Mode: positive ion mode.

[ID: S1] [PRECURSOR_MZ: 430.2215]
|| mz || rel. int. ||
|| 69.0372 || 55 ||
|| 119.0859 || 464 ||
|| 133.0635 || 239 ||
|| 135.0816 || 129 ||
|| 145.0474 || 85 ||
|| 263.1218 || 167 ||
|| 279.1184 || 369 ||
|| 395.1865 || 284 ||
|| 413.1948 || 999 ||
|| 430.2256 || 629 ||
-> Losses from the precursor: NH3 to 413.1948, H2O + NH3 to 395.1865. Small ions: 135.0816 C9H11O+, 119.0859 C9H11+. Formula: undetermined. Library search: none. Retention 0.6 min.

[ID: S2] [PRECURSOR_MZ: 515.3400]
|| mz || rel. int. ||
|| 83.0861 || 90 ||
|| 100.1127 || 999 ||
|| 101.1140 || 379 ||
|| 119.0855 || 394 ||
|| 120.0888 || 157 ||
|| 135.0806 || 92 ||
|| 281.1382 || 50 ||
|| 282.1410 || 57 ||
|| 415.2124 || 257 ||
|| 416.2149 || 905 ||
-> Small ions: 100.1127 C6H14N+, 83.0861 C6H11+. Formula: undetermined. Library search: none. Retention 0.7 min.

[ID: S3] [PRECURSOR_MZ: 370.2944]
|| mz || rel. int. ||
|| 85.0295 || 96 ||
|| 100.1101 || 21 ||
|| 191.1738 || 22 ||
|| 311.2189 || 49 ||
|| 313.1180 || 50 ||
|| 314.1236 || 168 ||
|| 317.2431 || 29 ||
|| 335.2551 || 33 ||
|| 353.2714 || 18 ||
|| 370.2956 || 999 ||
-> Best ion formula, uncertain: C21H40NO4+. This spectrum alone may not be enough to confirm it. Retention 0.7 min.

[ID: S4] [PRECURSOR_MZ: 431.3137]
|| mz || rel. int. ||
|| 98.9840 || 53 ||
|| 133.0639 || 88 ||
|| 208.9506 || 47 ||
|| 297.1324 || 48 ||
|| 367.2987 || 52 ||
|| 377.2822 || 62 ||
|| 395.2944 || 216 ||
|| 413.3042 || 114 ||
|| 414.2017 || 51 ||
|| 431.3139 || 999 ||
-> Losses from the precursor: H2O to 413.3042, 2 H2O to 395.2944, 3 H2O to 377.2822, CH2O2 + H2O to 367.2987. Likely CC(CCCC(C)C1CCC2C3C(O)CC4=CC(=O)CCC4(C)C3CCC12C)C(=O)O (C27H42O4, [M+H]+). Class: Steroids and steroid derivatives. Estimated probability 0.72. Retention 0.8 min.
Possible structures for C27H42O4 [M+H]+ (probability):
- CC(CCCC(C)C1CCC2C3C(O)CC4=CC(=O)CCC4(C)C3CCC12C)C(=O)O (0.72)
- CC(CCCC(C)C1(O)CCC2C3CCC4=CC(=O)CCC4(C)C3CCC21C)C(=O)O (0.04)
- none of these (0.24)

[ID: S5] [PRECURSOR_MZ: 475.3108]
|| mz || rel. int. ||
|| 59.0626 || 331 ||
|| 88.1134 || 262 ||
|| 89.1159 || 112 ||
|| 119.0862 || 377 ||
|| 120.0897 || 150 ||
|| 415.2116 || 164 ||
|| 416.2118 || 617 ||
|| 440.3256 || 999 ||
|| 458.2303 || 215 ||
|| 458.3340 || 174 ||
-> Small ions: 119.0862 C9H11+, 88.1134 C5H14N+. Formula: undetermined. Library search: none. Retention 0.8 min.

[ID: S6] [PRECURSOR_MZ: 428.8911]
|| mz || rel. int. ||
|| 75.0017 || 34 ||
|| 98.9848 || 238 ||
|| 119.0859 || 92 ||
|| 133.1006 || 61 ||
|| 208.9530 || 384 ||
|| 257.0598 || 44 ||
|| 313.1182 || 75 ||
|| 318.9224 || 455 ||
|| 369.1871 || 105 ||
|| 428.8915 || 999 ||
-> Ion C9H16Cl6O4P+, likely [M+H]+ of C9H15Cl6O4P; structure open. Class: Organic phosphoric acids and derivatives. Estimated probability 0.78. Retention 0.8 min.
Possible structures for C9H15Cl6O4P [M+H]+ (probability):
- Tris(1,3-dichloro-2-propyl) phosphate, O=P(OC(CCl)CCl)(OC(CCl)CCl)OC(CCl)CCl (0.30)
- tris(2,3-dichloropropyl) phosphate, O=P(OCC(Cl)CCl)(OCC(Cl)CCl)OCC(Cl)CCl (0.06)
- tris(1,2-dichloropropyl) phosphate, CC(Cl)C(Cl)OP(=O)(OC(Cl)C(C)Cl)OC(Cl)C(C)Cl (0.04)
- tris(1,1-dichloropropan-2-yl) phosphate, CC(OP(=O)(OC(C)C(Cl)Cl)OC(C)C(Cl)Cl)C(Cl)Cl (0.03)
- none of these (0.57)

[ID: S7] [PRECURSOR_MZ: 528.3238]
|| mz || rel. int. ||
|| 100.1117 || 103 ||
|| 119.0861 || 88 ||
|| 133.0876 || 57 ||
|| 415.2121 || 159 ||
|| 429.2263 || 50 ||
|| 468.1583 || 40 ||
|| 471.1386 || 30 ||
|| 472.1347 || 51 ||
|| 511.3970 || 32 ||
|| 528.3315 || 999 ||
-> Small ions: 119.0861 C9H11+, 100.1117 C6H14N+. Formula: undetermined. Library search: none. Retention 0.9 min.

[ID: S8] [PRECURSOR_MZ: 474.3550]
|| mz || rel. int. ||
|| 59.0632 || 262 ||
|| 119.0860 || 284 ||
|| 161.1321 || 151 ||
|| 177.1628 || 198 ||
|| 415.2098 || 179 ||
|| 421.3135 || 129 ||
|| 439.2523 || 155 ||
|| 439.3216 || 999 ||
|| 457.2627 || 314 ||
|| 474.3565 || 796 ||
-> Losses from the precursor: H2O + NH3 to 439.3216. Best ion formula, uncertain: C29H48NO4+. Estimated probability 0.53. Retention 0.9 min.
Possible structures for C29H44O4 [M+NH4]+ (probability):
- CC(C)=CCCC1=C2C(CC3(C)C2CC(O)C2C4(C)CCC(O)C(C)C4CCC23C)OC1=O (0.31)
- none of these (0.69)

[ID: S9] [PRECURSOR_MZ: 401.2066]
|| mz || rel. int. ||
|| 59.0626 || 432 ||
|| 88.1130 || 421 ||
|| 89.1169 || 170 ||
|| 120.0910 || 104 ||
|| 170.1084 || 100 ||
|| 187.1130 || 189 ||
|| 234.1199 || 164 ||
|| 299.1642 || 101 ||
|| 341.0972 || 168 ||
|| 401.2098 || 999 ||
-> Small ions: 88.1130 C5H14N+. Formula: undetermined. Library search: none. Retention 1.0 min.

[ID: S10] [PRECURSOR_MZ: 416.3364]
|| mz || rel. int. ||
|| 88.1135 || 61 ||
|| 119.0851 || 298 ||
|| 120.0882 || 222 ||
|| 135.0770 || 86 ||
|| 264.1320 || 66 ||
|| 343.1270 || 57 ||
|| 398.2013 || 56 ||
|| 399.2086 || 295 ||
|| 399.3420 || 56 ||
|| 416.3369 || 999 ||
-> Tentatively the lipid CAR 16:0;O (C23H45NO5, [M+H]+). Retention 1.1 min.

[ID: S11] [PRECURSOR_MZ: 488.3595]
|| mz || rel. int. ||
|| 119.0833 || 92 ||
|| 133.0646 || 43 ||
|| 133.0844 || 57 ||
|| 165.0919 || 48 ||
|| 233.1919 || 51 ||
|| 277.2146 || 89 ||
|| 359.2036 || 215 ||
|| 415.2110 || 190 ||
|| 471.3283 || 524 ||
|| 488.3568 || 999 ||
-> Ion formula C26H50NO7+; adduct and structure open. This scan alone may not settle the call. Retention 1.1 min.

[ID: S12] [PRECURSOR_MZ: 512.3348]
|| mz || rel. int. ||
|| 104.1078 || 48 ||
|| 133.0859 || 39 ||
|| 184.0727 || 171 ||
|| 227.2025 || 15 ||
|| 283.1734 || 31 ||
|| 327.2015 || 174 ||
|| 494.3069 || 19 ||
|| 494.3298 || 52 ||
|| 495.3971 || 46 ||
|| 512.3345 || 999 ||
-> Best ion formula, uncertain: C24H51NO8P+. Retention 1.1 min.

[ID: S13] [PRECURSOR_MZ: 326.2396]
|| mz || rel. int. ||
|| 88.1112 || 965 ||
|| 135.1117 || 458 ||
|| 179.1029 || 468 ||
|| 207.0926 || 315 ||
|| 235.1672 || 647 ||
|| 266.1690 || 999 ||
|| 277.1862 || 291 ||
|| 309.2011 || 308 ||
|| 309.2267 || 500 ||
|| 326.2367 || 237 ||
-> Small ions: 135.1117 C5H15N2O2+, 88.1112 C5H14N+. Formula: undetermined. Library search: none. Retention 1.2 min.

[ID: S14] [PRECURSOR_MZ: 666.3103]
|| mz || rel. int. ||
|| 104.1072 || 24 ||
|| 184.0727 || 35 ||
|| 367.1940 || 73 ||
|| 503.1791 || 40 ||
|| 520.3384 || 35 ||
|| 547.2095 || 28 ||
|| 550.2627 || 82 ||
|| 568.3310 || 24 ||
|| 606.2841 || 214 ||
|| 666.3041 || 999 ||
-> Losses from the precursor: H3PO4 to 568.3310. Small ions: 104.1072 C5H14NO+. Formula: undetermined. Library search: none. Retention 1.2 min.

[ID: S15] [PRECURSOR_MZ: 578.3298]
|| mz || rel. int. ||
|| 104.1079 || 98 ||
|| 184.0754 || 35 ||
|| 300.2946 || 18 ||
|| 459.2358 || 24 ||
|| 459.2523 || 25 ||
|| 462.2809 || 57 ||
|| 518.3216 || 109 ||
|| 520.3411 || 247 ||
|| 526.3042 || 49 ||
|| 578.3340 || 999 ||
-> Small ions: 104.1079 C5H14NO+. Candidate ion formulas, none certain: C31H48NO9+ (84% of fragment height). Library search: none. Retention 1.5 min.

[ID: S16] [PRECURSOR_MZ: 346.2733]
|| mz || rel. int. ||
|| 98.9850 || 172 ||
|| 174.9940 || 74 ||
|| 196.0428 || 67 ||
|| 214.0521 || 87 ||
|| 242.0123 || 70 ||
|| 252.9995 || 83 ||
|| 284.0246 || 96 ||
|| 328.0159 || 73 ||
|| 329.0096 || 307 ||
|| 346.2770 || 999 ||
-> Formula: undetermined. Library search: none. Retention 1.5 min.

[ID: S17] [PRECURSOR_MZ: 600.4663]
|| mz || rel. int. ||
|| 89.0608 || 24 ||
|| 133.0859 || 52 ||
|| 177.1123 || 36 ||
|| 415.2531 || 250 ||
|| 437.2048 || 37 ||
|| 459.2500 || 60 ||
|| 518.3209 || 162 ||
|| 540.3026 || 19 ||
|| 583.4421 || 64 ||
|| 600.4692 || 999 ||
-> Losses from the precursor: NH3 to 583.4421. Tentatively Polidocanol, CCCCCCCCCCCCOCCOCCOCCOCCOCCOCCOCCOCCOCCO or a related isomer (C30H62O10, [M+NH4]+). Class: Organooxygen compounds. Estimated probability 0.66. Retention 1.6 min.
Possible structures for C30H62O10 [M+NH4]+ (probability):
- Polidocanol, CCCCCCCCCCCCOCCOCCOCCOCCOCCOCCOCCOCCOCCO (0.66)
- CCCCCCCCCCC(C)OCCOCCOCCOCCOCCOCCOCCOCCOCCO (in silico) (0.03)
- none of these (0.31)

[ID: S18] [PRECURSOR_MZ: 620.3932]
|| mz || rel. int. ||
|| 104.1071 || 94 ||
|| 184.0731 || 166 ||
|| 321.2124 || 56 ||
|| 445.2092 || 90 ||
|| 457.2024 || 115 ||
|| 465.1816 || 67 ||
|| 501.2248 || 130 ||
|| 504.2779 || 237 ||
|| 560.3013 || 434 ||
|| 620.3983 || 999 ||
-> Best ion formula, uncertain: C31H59NO9P+. Retention 1.8 min.

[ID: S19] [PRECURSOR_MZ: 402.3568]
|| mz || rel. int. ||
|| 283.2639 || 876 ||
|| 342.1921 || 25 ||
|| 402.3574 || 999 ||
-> Best ion formula, uncertain: C23H48NO4+. Estimated probability 0.75. Retention 1.9 min.

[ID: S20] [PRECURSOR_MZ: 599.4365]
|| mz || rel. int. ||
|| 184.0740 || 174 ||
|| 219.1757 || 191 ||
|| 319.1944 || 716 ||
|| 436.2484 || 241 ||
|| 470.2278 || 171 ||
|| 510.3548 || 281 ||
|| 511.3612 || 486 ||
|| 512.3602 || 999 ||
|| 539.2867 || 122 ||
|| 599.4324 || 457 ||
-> Best ion formula, uncertain: C30H63O11+. This spectrum alone may not be enough to confirm it. Estimated probability 0.57. Retention 1.9 min.
Possible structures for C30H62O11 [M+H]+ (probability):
- CCCCCCCCCCOCCOCCOCCOCCOCCOCCOCCOCCOCCOCCO (0.23)
- none of these (0.77)

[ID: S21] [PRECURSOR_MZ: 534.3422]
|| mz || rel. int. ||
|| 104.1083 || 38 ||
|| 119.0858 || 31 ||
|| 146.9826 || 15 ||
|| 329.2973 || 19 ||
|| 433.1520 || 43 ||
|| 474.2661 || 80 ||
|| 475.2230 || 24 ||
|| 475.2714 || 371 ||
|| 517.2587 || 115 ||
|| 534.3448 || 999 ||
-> Losses from the precursor: C3H9N to 475.2714. Small ions: 119.0858 C9H11+, 104.1083 C5H14NO+. Formula: undetermined. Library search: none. Retention 1.9 min.

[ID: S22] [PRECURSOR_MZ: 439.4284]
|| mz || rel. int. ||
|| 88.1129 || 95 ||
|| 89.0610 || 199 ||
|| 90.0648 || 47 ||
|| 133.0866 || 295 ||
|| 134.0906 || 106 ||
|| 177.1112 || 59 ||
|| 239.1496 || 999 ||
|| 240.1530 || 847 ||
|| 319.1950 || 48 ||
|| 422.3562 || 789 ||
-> Small ions: 89.0610 C4H9O2+, 88.1129 C5H14N+. Formula: undetermined. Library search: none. Retention 2.1 min.

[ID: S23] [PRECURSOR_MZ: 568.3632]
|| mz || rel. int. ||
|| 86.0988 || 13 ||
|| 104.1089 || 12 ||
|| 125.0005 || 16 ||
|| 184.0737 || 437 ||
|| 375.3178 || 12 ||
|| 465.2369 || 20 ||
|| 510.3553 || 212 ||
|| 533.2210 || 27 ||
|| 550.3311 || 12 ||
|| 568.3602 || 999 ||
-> Candidate ion formulas, none certain: C27H55NO9P+ (61% of fragment height). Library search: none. Retention 2.1 min.

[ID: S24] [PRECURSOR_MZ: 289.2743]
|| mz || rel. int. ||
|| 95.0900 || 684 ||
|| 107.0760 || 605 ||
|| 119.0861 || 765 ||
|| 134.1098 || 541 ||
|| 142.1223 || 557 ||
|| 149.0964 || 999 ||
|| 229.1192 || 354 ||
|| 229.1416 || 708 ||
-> Ion formula C17H37O3+; adduct and structure open. This ion alone may not settle the call. Retention 2.3 min.

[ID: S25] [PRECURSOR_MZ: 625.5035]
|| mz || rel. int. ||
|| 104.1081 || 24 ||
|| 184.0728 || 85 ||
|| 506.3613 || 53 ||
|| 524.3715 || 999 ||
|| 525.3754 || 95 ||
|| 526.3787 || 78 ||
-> Candidate ion formulas, none certain: C37H69O7+ (67% of fragment height). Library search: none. Retention 2.4 min.

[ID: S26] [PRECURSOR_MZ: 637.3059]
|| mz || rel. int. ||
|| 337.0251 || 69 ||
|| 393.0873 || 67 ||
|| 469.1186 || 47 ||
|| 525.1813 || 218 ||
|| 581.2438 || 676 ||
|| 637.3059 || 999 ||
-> Losses from the precursor: C4H8 to 581.2438. Best ion formula, uncertain: C33H51O8P2+. This ion alone may not settle the call. Estimated probability 0.69. Retention 2.5 min.

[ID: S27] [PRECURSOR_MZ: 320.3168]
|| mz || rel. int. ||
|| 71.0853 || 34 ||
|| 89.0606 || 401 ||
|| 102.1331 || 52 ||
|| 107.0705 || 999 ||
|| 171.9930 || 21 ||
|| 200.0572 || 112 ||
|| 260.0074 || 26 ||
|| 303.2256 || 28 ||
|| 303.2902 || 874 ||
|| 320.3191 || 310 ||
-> Losses from the precursor: NH3 to 303.2902. Tentatively 2-(2-tetradecoxyethoxy)ethanol, CCCCCCCCCCCCCCOCCOCCO or a related isomer (C18H38O3, [M+NH4]+). Estimated probability 0.62. Retention 2.8 min.
Possible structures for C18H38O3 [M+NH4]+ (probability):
- 2-(2-tetradecoxyethoxy)ethanol, CCCCCCCCCCCCCCOCCOCCO (0.62)
- none of these (0.38)

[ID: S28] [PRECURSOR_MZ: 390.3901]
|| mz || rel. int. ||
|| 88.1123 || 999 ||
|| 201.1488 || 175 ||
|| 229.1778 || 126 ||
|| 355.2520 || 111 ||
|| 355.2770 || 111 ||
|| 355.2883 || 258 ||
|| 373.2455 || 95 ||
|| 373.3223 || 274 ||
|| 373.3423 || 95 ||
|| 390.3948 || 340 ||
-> Small ions: 88.1123 C5H14N+. Formula: undetermined. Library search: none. Retention 2.8 min.

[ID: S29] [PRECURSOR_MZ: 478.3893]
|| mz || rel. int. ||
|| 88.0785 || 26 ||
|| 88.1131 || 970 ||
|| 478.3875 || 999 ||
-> Best ion formula, uncertain: C29H52NO4+. Class: Steroids and steroid derivatives. Estimated probability 0.88. Retention 2.8 min.

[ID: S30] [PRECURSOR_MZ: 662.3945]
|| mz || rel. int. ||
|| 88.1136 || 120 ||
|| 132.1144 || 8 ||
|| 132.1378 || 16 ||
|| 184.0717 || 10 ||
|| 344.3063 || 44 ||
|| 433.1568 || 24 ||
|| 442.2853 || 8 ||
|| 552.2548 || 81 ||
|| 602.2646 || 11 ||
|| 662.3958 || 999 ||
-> Small ions: 132.1378 C7H18NO+, 132.1144 C5H14N3O+, 88.1136 C5H14N+. Formula: undetermined. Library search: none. Retention 2.9 min.

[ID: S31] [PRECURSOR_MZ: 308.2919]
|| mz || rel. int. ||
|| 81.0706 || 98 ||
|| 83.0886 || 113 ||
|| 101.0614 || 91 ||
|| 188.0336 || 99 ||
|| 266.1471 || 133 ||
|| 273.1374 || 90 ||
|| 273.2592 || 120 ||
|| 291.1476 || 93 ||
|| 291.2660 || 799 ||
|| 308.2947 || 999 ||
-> Losses from the precursor: NH3 to 291.2660. Small ions: 81.0706 C6H9+. Formula: undetermined. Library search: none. Retention 2.9 min.

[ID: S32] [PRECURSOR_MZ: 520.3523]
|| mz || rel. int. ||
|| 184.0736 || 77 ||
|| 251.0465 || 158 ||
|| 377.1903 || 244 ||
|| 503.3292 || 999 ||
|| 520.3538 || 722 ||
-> Losses from the precursor: NH3 to 503.3292. Ion C30H51NO4P+, likely [M+NH4]+ of C30H47O4P; structure open. Class: Organic phosphoric acids and derivatives. Estimated probability 0.74. Retention 2.9 min.
Possible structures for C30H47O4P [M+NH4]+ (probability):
- bis(4-nonylphenyl) hydrogen phosphate, CCCCCCCCCc1ccc(OP(=O)(O)Oc2ccc(CCCCCCCCC)cc2)cc1 (0.24)
- bis(2-nonylphenyl) hydrogen phosphate, CCCCCCCCCc1ccccc1OP(=O)(O)Oc1ccccc1CCCCCCCCC (0.11)
- CC(C)CCCCCCc1ccc(OP(=O)(O)Oc2ccc(CCCCCCC(C)C)cc2)cc1 (in silico) (0.04)
- CCCCCCCCCc1cccc(OP(=O)(O)Oc2cccc(CCCCCCCCC)c2)c1 (in silico) (0.03)
- none of these (0.58)

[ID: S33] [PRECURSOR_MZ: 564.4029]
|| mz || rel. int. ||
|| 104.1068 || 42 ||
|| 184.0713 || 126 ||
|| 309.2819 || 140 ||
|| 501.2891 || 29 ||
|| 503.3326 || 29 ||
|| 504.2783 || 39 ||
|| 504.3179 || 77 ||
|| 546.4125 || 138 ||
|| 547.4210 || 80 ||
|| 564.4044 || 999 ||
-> Probably PC O-21:1, C29H58NO7P, as [M+H]+. Retention 2.9 min.

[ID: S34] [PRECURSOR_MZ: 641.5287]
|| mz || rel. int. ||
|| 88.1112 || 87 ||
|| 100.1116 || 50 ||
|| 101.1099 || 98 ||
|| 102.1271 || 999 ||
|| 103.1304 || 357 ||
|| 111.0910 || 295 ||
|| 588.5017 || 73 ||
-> Small ions: 102.1271 C6H16N+, 100.1116 C6H14N+, 88.1112 C5H14N+. Formula: undetermined. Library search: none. Retention 2.9 min.

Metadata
Sample origin: Rattus norvegicus
Study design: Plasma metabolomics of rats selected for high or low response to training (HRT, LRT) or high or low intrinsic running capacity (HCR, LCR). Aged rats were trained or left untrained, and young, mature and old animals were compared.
Sample: method: RP LC-QTOF; material: plasma; time: 4 week of age; treatment: untrained control; sex: Male; strain: low capacity runner (LCR)
Data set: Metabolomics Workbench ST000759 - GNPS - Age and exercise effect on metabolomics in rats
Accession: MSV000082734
